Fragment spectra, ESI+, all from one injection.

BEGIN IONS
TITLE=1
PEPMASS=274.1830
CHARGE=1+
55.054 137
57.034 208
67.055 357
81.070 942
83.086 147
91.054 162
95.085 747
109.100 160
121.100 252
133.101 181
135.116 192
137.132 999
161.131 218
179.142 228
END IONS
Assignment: Best ion formula, uncertain: C14H28NO2S+.
Peak assignments: m/z 55.054 C4H7+; m/z 57.034 C3H5O+; m/z 67.055 C5H7+; m/z 81.070 C6H9+; m/z 83.086 C6H11+; m/z 91.054 C7H7+; m/z 95.085 C7H11+; m/z 109.100 C8H13+; m/z 121.100 C9H13+; m/z 133.101 C10H13+; m/z 135.116 C10H15+; m/z 137.132 C10H17+; m/z 161.131 C12H17+; m/z 179.142 C12H19O+ (C2H9NOS lost)

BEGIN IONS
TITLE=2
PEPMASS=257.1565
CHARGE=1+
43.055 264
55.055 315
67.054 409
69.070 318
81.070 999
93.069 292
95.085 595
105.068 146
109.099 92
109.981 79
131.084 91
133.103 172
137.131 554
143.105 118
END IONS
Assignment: Best ion formula, uncertain: C14H25O2S+. Another ion of the same compound would help confirm this.
Peak assignments: m/z 43.055 C3H7+; m/z 55.055 C4H7+; m/z 67.054 C5H7+; m/z 69.070 C5H9+; m/z 81.070 C6H9+; m/z 93.069 C7H9+; m/z 95.085 C7H11+

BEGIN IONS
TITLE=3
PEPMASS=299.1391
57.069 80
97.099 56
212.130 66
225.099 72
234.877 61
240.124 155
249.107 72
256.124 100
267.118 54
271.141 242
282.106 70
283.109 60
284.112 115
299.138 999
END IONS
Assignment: Best ion formula, uncertain: C17H19N2O3+. This scan alone may not settle the call.

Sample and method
Source: Homo sapiens
Acquired on: 6545 Q-TOF LC/MS
Title: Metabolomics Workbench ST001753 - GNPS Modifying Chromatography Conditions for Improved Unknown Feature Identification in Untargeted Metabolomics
Keywords: GNPS
